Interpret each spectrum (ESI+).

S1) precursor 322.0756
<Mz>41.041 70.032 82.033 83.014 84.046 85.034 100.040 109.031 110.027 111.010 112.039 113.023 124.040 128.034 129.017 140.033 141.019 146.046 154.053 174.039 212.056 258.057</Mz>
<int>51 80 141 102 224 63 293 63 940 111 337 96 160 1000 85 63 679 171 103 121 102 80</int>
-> Neutral losses: C6H8O6 to 146.046. Fragments with one fitting formula: 100.040 C4H6NO2+, 84.046 C4H6NO+, 83.014 C4H3O2+. Formula: undetermined. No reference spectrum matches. Observed at 6.7 min.

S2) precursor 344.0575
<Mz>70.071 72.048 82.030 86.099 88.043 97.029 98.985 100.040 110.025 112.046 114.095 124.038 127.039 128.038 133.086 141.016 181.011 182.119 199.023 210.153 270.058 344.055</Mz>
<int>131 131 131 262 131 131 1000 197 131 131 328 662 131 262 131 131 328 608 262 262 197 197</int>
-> Neutral losses: C2H2O3 to 270.058. Fragments with one fitting formula: 100.040 C4H6NO2+, 86.099 C5H12N+, 82.030 C4H4NO+. Formula: undetermined. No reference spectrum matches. Observed at 6.7 min.

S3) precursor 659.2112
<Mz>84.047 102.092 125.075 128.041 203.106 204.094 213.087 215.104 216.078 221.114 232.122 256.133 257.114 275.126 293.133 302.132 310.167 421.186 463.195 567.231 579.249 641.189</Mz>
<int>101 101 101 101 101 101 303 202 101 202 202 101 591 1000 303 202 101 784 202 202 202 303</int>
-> Neutral losses: HPO3 to 579.249. Formula: undetermined. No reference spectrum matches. Observed at 6.7 min.

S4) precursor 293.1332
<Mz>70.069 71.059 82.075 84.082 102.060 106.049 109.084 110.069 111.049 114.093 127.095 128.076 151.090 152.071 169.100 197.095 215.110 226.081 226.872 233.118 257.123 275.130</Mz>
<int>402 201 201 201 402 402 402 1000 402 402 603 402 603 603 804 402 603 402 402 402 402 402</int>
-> Fragments with one fitting formula: 114.093 C6H12NO+, 106.049 C3H8NO3+, 84.082 C5H10N+. Formula: undetermined. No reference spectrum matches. Observed at 6.7 min.

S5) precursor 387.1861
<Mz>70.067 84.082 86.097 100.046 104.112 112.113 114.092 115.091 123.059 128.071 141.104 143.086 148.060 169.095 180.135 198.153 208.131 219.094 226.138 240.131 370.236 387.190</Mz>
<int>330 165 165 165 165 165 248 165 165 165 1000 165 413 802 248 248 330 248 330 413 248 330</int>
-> Fragments with one fitting formula: 86.097 C5H12N+, 84.082 C5H10N+, 70.067 C4H8N+. Formula: undetermined. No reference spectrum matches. Observed at 6.7 min.

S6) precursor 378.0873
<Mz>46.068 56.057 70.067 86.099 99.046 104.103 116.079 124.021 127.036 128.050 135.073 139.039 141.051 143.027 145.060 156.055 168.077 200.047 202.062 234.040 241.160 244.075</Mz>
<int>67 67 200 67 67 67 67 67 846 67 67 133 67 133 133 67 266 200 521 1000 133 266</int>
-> Fragments with one fitting formula: 99.046 C5H7O2+, 70.067 C4H8N+. Formula: undetermined. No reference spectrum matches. Observed at 6.7 min.

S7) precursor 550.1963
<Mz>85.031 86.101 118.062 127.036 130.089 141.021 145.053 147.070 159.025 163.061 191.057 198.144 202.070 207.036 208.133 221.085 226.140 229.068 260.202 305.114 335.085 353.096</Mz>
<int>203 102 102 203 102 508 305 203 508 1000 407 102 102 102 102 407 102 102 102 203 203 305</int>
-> Main product ions: 163.061 C6H11O5+, 141.021 C6H5O4+. Tentative composition C19H36NO17+. Likely class: Organooxygen compounds. Confidence 0.59. Observed at 6.7 min.

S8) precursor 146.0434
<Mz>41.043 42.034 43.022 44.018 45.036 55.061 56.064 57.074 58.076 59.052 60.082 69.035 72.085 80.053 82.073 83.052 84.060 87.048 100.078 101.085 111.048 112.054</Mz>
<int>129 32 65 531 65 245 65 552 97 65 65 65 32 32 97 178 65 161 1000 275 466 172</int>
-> Fragments with one fitting formula: 69.035 C4H5O+. Formula: undetermined. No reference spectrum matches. Observed at 6.7 min.

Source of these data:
Source: Haliotis discus hannai
MS platform: ABI Sciex 5600 TripleTOF
Material: hepatopancreas
Treatment: 31 °C acute heat for 3 hours
Method: positive ion mode, HILIC
Acclimation: 30 °C for 62 days
This injection: chromatography: HILIC; Acquity UPLC BEH Amide (100 x 2.1mm, 1.7µm); heat exposure: group H exposure to 31°C for 3hours
Data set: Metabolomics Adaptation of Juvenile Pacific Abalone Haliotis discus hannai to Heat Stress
